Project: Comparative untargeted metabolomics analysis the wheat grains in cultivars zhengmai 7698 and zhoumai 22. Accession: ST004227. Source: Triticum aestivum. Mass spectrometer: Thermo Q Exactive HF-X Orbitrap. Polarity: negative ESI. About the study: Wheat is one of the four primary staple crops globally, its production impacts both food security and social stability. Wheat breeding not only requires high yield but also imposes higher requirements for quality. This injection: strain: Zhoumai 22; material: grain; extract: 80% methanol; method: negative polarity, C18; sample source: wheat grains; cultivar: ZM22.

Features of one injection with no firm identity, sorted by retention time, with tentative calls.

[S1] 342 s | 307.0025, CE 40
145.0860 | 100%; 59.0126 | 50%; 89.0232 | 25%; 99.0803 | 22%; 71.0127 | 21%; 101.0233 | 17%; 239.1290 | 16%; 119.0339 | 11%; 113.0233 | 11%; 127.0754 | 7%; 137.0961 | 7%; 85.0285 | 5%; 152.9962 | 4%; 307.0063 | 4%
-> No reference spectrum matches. Formula: undetermined. The spectrum may be mixed.

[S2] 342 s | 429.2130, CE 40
59.0126 | 100% <C2H3O2->; 249.1135 | 48%; 89.0233 | 41% <C3H5O3->; 205.1232 | 37%; 71.0126 | 24% <C3H3O2->; 119.0338 | 21% <C4H7O4->; 101.0231 | 19% <C4H5O3->; 161.1326 | 16% <C12H17->; 179.0552 | 15% <C6H11O6->; 113.0230 | 15% <C5H5O3->; 300.9977 | 12%; 85.0291 | 7% <C4H5O2->; 161.0468 | 6%; 224.9991 | 4%
-> Tentative composition C21H33O9-. This scan alone may not settle the call. The spectrum may be mixed.

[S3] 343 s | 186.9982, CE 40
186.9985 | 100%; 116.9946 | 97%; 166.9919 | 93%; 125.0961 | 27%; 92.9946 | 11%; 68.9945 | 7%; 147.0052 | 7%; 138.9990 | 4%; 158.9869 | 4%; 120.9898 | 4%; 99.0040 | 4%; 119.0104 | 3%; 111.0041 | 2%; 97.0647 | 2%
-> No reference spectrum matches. Formula: undetermined. Losses from the precursor: HF to 166.9919.

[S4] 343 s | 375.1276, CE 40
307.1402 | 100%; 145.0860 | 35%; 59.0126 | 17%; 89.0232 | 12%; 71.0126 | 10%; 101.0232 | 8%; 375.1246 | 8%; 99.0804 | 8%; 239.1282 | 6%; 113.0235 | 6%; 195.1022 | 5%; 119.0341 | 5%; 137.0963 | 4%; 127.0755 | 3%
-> Tentative composition C14H24NaO10-. Another ion of the same compound would help confirm this. The spectrum may be mixed.

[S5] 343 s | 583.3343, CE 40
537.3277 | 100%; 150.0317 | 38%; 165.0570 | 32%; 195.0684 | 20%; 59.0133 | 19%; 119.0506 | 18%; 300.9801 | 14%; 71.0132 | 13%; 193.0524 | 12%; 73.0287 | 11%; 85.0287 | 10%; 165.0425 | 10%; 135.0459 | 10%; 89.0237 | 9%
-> Composition C27H51O13-; not identified further.

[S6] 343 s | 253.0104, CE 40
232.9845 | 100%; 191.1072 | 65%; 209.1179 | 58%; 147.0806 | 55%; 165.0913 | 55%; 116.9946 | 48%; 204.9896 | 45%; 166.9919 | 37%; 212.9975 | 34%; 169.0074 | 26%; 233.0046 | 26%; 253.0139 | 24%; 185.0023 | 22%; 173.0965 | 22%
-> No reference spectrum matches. Formula: undetermined. The spectrum may be mixed.

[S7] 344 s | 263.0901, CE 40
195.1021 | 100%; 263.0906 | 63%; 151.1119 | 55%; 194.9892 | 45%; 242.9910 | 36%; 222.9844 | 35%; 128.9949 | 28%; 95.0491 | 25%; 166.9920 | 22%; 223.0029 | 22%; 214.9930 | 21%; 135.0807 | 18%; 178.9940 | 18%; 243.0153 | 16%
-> Tentative composition C14H15O5-. The spectrum may be mixed.

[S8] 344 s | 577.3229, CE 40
59.0126 | 100% <C2H3O2->; 517.3015 | 86%; 269.0459 | 36%; 217.9611 | 34%; 71.0126 | 29% <C3H3O2->; 535.3210 | 27%; 101.0243 | 25% <C4H5O3->; 89.0240 | 20% <C3H5O3->; 113.0245 | 19% <C5H5O3->; 85.0290 | 17% <C4H5O2->; 73.0287 | 14% <C3H5O2->; 207.0681 | 11%; 301.0020 | 10%; 137.0977 | 10%
-> Tentative composition C28H49O12-. Another ion of the same compound would help confirm this.

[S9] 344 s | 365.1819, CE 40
115.0754 | 100% <C6H11O2->; 113.0234 | 26% <C5H5O3->; 59.0127 | 22% <C2H3O2->; 249.0616 | 17%; 85.0283 | 16% <C4H5O2->; 71.0127 | 14% <C3H3O2->; 75.0076 | 12% <C2H3O3->; 215.0179 | 11%; 99.0078 | 10% <C4H3O3->; 185.1181 | 9%; 89.0232 | 9% <C3H5O3->; 221.0029 | 9%; 200.9960 | 7%; 241.0115 | 7%
-> Tentative composition C16H29O9-. The spectrum may be mixed.

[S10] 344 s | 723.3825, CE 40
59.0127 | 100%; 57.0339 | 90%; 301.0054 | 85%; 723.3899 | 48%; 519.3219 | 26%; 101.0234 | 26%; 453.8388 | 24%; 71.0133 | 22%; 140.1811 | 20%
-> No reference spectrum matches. Formula: undetermined.

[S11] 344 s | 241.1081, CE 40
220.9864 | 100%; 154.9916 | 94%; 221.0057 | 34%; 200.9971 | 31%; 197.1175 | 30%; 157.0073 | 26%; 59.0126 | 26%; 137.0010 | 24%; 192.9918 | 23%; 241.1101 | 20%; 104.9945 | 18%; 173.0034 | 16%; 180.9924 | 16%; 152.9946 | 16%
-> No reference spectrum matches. Formula: undetermined. The spectrum may be mixed.

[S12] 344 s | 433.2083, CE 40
365.1434 | 100% <C15H25O10->; 115.0754 | 60% <C6H11O2->; 59.0127 | 48% <C2H3O2->; 240.9891 | 27%; 268.9883 | 24%; 152.9971 | 21%; 71.0131 | 20% <C3H3O2->; 288.9940 | 19%; 113.0244 | 18% <C5H5O3->; 309.0020 | 18%; 85.0290 | 17% <C4H5O2->; 301.0039 | 17%; 249.0642 | 16%; 387.2086 | 11%
-> Tentative composition C20H33O10-. The spectrum may be mixed.

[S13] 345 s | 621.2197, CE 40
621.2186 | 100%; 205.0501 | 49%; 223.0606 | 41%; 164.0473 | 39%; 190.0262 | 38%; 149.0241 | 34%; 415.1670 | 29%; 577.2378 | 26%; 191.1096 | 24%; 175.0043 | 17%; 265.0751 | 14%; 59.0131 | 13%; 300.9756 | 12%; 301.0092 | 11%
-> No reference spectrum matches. Formula: undetermined.

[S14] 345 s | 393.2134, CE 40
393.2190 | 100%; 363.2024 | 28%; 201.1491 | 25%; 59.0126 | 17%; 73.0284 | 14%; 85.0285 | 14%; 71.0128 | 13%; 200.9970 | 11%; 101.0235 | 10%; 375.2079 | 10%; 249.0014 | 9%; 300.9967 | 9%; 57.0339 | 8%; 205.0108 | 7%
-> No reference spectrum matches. Candidate ion formulas, none certain: C19H29N4O5- 0.08. The spectrum may be mixed.

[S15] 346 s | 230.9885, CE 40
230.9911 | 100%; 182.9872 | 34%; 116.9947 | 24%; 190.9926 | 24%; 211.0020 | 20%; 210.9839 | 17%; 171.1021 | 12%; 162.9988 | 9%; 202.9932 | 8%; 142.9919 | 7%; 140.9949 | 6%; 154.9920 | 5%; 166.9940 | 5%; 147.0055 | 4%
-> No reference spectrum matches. Formula: undetermined. Losses from the precursor: CO to 202.9932.

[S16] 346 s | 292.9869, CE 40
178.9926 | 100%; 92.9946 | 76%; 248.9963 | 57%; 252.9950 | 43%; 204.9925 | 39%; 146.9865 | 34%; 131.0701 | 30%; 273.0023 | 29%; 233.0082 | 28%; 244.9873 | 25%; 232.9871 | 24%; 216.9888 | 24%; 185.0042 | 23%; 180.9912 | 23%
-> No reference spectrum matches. Formula: undetermined. Losses from the precursor: CO2 to 248.9963. The spectrum may be mixed.

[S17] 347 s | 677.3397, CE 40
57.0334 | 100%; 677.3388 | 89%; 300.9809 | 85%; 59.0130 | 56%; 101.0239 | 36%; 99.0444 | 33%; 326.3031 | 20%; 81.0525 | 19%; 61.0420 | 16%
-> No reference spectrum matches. Formula: undetermined.

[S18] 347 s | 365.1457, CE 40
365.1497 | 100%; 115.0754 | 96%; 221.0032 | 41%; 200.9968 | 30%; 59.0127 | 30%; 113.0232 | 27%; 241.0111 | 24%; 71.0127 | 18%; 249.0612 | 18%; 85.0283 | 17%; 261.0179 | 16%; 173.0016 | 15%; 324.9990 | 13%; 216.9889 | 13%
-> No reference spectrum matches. Formula: undetermined. The spectrum may be mixed.

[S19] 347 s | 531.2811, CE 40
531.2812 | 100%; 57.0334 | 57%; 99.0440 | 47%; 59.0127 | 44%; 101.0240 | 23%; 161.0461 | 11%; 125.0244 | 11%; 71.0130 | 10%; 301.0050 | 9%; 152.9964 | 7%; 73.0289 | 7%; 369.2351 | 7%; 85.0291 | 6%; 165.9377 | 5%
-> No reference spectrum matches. Formula: undetermined.

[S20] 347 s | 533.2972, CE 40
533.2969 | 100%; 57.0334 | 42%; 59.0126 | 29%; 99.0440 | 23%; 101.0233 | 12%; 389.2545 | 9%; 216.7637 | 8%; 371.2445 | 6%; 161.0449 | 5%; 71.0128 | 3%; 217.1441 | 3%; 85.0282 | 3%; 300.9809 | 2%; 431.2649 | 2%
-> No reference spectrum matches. Candidate ion formulas, none certain: C27H41N4O7- 0.19.

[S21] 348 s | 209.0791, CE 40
209.0789 | 100% <precursor>; 141.0910 | 27% <C8H13O2- (piece *CCCCCCCC(=O)O)>; 181.0838 | 11% <C8H14NaO3->; 188.9966 | 8%; 92.9945 | 7% <C3H2NaO2->; 142.9915 | 6%; 140.9947 | 5%; 180.9891 | 4%; 161.0013 | 3%; 183.0997 | 3%; 168.9901 | 2%; 95.0490 | 2% <C6H7O->; 195.0635 | 1% <C8H12NaO4->; 111.0051 | 1% <C3H4NaO3->
-> Likely Azelaic acid, O=C(O)CCCCCCCC(=O)O (C9H16O4, [M+Na-2H]-). Class: Fatty Acyls. Another ion of the same compound would help confirm this.

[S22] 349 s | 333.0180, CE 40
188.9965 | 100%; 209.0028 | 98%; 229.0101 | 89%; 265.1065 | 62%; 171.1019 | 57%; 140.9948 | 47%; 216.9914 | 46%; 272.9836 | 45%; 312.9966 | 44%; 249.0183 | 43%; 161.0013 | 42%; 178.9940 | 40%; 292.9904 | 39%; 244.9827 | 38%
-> Likely cobalt adduct ion: CoC7H18N2O7S-. The spectrum may be mixed.

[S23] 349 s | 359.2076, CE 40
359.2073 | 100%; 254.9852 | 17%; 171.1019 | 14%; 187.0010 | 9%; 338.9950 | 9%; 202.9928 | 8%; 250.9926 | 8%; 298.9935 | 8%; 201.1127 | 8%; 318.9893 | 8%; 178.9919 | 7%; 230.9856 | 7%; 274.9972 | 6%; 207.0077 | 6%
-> Tentative composition C18H31O7-. The spectrum may be mixed.

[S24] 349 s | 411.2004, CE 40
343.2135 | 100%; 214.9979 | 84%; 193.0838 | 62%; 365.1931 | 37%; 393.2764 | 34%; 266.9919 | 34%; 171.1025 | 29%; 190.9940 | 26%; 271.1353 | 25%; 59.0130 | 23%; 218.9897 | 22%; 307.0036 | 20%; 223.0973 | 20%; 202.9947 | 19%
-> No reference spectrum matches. Formula: undetermined. Losses from the precursor: CH2O2 to 365.1931. The spectrum may be mixed.

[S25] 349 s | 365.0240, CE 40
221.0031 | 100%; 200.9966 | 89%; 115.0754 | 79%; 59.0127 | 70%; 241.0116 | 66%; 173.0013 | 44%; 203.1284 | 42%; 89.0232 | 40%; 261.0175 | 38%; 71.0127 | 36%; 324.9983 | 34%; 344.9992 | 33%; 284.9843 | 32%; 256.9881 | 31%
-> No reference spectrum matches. Formula: undetermined. The spectrum may be mixed.

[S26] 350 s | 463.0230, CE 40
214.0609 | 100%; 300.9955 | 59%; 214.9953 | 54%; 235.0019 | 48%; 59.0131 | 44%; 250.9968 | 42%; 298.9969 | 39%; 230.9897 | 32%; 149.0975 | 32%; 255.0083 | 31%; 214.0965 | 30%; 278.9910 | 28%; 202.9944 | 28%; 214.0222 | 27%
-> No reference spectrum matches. Formula: undetermined. The spectrum may be mixed.

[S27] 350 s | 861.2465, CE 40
160.0158 | 100%; 175.0394 | 76% <C10H7O3->; 132.0207 | 22%; 161.0240 | 7% <C9H5O3->; 301.0000 | 7%; 193.0510 | 6%; 134.0366 | 6%; 133.0289 | 3%; 310.8492 | 3%
-> Tentatively COc1cc(C=CC(=O)OCC2OC(COC(C)=O)(OC3OC(COC(C)=O)C(OC(C)=O)C(OC(C)=O)C3O)C(OC(=O)C=Cc3ccc(O)c(OC)c3)C2O)ccc1O or a related isomer (C40H46O21, [M-H]-).

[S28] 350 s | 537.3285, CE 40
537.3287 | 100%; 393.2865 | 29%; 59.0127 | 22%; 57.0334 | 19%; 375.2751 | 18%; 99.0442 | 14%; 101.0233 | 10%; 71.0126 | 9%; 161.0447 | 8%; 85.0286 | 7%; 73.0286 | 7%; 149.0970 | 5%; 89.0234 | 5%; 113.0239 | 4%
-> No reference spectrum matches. Formula: undetermined.

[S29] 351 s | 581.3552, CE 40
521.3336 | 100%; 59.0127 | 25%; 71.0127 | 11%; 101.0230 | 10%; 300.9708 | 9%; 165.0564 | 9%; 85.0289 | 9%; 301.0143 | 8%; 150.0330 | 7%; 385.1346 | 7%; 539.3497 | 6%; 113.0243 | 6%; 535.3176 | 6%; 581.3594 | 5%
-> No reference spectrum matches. Formula: undetermined.
